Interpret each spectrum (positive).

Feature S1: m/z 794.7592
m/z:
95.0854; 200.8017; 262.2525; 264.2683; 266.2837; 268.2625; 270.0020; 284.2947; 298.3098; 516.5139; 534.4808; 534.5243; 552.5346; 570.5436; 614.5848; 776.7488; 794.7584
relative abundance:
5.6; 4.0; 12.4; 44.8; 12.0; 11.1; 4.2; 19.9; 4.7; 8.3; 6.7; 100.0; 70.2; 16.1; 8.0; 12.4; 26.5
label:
C7H11+; -; C18H32N+; C18H34N+; C18H36N+; C17H34NO+; -; C18H38NO+; C19H40NO+; -; -; C35H68NO2+; C35H70NO3+; C35H72NO4+; -; C50H98NO4+; C50H100NO5+ precursor
Interpretation: Tentatively CCCCCCCCCCCCCCCC(O)C(CO)NC(=O)CC(CCCCCCCCCCCCCC)OC(=O)CCCCCCCCCCCCCC or a related isomer (C50H99NO5, [M+H]+). Likely class: Fatty Acyls. RT = 15.2 min.
Candidates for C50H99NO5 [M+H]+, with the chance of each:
- CCCCCCCCCCCCCCCC(O)C(CO)NC(=O)CC(CCCCCCCCCCCCCC)OC(=O)CCCCCCCCCCCCCC (0.60)
- CCCCCCCCCCCCCCCC(CC(=O)NC(CO)C(O)CCCCCCCCCCCCCC)OC(=O)CCCCCCCCCCCCCC (0.09)
- not listed (0.31)

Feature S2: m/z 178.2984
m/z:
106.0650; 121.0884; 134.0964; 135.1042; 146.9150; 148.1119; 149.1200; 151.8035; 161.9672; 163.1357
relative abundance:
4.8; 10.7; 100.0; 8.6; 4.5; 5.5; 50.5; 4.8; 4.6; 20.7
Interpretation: No annotation. RT = 15.3 min

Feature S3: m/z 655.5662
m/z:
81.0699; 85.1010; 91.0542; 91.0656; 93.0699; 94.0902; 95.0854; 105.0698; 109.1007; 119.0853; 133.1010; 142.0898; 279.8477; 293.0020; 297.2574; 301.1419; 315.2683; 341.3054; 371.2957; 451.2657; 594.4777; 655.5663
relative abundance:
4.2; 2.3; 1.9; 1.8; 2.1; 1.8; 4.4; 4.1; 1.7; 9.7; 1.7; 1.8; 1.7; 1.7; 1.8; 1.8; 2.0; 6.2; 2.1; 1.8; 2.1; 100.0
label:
C6H9+; C6H13+; C7H7+; -; C7H9+; -; C7H11+; C8H9+; C8H13+; C9H11+; C10H13+; -; -; -; C22H33+; -; C22H35O+; C21H41O3+; -; -; -; C43H75O4+ precursor
Interpretation: Ion formula probably C43H75O4+. RT = 15.3 min

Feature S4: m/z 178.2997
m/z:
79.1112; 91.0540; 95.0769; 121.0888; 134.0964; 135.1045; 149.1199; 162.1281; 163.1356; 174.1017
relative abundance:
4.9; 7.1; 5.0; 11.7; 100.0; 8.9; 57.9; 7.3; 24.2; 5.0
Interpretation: Unknown. RT = 15.3 min

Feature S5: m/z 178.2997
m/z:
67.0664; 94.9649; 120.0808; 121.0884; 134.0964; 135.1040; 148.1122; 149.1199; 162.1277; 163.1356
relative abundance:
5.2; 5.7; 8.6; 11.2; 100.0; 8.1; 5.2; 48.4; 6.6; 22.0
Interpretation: No annotation. RT = 15.4 min

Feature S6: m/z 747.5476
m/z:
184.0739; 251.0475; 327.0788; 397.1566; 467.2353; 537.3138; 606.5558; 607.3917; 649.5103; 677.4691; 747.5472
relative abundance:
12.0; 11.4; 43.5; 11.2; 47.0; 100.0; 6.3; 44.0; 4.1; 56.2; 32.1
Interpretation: Ion formula probably C48H76O4P+. RT = 15.3 min

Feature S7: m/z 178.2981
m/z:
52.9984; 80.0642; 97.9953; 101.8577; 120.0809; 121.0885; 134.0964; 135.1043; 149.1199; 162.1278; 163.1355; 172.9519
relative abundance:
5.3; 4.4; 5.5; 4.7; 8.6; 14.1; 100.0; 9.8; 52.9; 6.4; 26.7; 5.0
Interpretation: No confident match or formula. RT = 15.4 min

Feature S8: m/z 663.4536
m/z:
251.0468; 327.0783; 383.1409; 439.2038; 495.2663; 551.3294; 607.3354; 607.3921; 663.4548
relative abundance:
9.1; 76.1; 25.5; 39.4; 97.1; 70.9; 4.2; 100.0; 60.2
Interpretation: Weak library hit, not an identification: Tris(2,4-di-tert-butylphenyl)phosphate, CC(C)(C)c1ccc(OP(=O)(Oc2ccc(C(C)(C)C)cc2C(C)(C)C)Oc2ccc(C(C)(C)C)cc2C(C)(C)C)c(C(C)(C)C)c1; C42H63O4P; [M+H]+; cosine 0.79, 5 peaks. Candidate ion formulas, none certain: C42H64O4P+, score 0.70. If right, neutral C42H63O4P, [M+H]+. If C42H64O4P+: assigned ions: 607.3921 C38H56O4P+, 551.3294 C34H48O4P+, 495.2663 C30H40O4P+, 439.2038 C26H32O4P+, 383.1409 C22H24O4P+, 327.0783 C18H16O4P+, 251.0468 C12H12O4P+. RT = 15.4 min

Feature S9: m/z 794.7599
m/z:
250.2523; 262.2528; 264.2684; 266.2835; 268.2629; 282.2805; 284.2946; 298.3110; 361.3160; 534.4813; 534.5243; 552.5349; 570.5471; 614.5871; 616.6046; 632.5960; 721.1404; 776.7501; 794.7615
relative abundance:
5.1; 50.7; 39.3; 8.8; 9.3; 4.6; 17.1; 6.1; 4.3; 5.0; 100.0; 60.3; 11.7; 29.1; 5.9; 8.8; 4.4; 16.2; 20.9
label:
C17H32N+; C18H32N+; C18H34N+; C18H36N+; C17H34NO+; -; C18H38NO+; C19H40NO+; -; -; C35H68NO2+; C35H70NO3+; -; -; -; -; -; C50H98NO4+; C50H100NO5+ precursor
Interpretation: Tentatively CCCCCCCCCCCCCCCC(O)C(CO)NC(=O)CC(CCCCCCCCCCCCCC)OC(=O)CCCCCCCCCCCCCC or a related isomer (C50H99NO5, [M+H]+). Likely class: Fatty Acyls. RT = 15.4 min.
Candidates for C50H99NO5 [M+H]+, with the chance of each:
- CCCCCCCCCCCCCCCC(O)C(CO)NC(=O)CC(CCCCCCCCCCCCCC)OC(=O)CCCCCCCCCCCCCC (0.57)
- CCCCCCCCCCCCCCCC(CC(=O)NC(CO)C(O)CCCCCCCCCCCCCC)OC(=O)CCCCCCCCCCCCCC (0.09)
- not listed (0.34)

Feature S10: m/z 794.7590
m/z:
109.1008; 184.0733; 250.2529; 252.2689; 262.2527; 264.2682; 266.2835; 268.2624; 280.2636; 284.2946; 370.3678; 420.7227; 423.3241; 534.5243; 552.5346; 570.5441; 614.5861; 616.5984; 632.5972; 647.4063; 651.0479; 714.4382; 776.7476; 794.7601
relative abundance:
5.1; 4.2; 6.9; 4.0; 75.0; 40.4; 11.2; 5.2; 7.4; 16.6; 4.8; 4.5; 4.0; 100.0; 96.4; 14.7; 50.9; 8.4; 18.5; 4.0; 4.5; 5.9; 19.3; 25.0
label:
C8H13+; -; C17H32N+; C17H34N+; C18H32N+; C18H34N+; C18H36N+; C17H34NO+; C18H34NO+; C18H38NO+; C23H48NO2+; -; -; C35H68NO2+; C35H70NO3+; C35H72NO4+; -; -; -; -; -; -; C50H98NO4+; C50H100NO5+ precursor
Interpretation: Tentatively CCCCCCCCCCCCCCCC(O)C(CO)NC(=O)CC(CCCCCCCCCCCCCC)OC(=O)CCCCCCCCCCCCCC or a related isomer (C50H99NO5, [M+H]+). Likely class: Fatty Acyls. RT = 15.4 min.
Candidates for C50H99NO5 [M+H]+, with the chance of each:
- CCCCCCCCCCCCCCCC(O)C(CO)NC(=O)CC(CCCCCCCCCCCCCC)OC(=O)CCCCCCCCCCCCCC (0.57)
- CCCCCCCCCCCCCCCC(CC(=O)NC(CO)C(O)CCCCCCCCCCCCCC)OC(=O)CCCCCCCCCCCCCC (0.09)
- not listed (0.34)

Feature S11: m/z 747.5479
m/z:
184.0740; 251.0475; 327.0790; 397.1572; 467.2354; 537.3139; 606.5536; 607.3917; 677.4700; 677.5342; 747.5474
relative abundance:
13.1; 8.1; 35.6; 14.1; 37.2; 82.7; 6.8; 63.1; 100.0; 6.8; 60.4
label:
-; -; -; -; C28H36O4P+; -; -; C38H56O4P+; C43H66O4P+; -; C48H76O4P+ precursor
Interpretation: Ion formula probably C48H76O4P+. RT = 15.3 min.
Candidates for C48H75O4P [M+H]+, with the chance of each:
- tris[2,4-bis(2-methylbutan-2-yl)phenyl] phosphate, CCC(C)(C)c1ccc(OP(=O)(Oc2ccc(C(C)(C)CC)cc2C(C)(C)CC)Oc2ccc(C(C)(C)CC)cc2C(C)(C)CC)c(C(C)(C)CC)c1 (0.50)
- not listed (0.50)

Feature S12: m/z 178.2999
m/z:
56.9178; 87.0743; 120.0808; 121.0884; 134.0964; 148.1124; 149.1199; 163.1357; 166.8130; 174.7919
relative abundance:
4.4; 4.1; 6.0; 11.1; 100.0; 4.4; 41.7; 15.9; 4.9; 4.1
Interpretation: No annotation. RT = 15.3 min

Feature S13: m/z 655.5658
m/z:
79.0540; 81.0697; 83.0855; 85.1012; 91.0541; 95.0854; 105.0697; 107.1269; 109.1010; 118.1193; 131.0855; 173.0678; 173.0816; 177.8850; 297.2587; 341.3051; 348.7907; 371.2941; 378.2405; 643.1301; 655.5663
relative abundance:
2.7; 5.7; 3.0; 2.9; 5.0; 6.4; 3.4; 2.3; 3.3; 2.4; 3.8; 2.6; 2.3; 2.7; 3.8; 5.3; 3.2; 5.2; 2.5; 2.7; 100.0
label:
C6H7+; C6H9+; C6H11+; C6H13+; C7H7+; C7H11+; C8H9+; -; C8H13+; -; C10H11+; -; -; -; -; C21H41O3+; -; -; -; -; C41H76NaO4+ precursor
Interpretation: Ion formula probably C41H76NaO4+. Another ion of the same compound would help confirm this. RT = 15.4 min

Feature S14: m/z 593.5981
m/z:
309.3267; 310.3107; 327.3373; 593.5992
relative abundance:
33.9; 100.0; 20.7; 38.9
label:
C20H41N2+; C20H40NO+; C20H43N2O+; C38H77N2O2+ precursor
Interpretation: Tentatively CCCCCCCCCCCCCCCCCC(=O)NCCNC(=O)CCCCCCCCCCCCCCCCC or a related isomer (C38H76N2O2, [M+H]+). Likely class: Fatty Acyls. RT = 15.3 min.
Candidates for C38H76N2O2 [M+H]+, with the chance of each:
- CCCCCCCCCCCCCCCCCC(=O)NCCNC(=O)CCCCCCCCCCCCCCCCC (0.62)
- not listed (0.38)

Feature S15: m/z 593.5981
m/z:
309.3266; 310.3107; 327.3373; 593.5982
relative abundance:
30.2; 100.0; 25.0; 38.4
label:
C20H41N2+; C20H40NO+; C20H43N2O+; C38H77N2O2+ precursor
Interpretation: Tentatively CCCCCCCCCCCCCCCCCC(=O)NCCNC(=O)CCCCCCCCCCCCCCCCC or a related isomer (C38H76N2O2, [M+H]+). Likely class: Fatty Acyls. RT = 15.3 min.
Candidates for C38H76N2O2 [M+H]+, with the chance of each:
- CCCCCCCCCCCCCCCCCC(=O)NCCNC(=O)CCCCCCCCCCCCCCCCC (0.62)
- not listed (0.38)

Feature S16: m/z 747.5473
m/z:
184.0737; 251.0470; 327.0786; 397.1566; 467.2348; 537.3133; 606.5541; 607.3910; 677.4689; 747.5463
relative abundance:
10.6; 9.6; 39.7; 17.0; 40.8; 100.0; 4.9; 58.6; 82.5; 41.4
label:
-; C12H12O4P+; C18H16O4P+; C23H26O4P+; C28H36O4P+; C33H46O4P+; -; C38H56O4P+; C43H66O4P+; C48H76O4P+ precursor
Interpretation: Ion formula probably C48H76O4P+. RT = 15.4 min.
Candidates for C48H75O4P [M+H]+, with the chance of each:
- tris[2,4-bis(2-methylbutan-2-yl)phenyl] phosphate, CCC(C)(C)c1ccc(OP(=O)(Oc2ccc(C(C)(C)CC)cc2C(C)(C)CC)Oc2ccc(C(C)(C)CC)cc2C(C)(C)CC)c(C(C)(C)CC)c1 (0.50)
- not listed (0.50)

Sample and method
Mass spectrometer: Orbitrap Fusion Lumos
Study design: Bifidobacterium longum was grown for 8 hours with or without a bile salt hydrolase inhibitor (GR-7) and with cholic acid and deoxycholic acid. The study examines how inhibiting bile salt hydrolase changes the metabolome, with media and blank controls.
Sample metadata: method: C18 reverse phase, positive ESI, Orbitrap Fusion Lumos; run type: blank
Project: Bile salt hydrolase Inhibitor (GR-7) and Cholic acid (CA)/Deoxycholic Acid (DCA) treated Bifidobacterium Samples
Keywords: Bifidobacterium, Bile Acids, GR-7
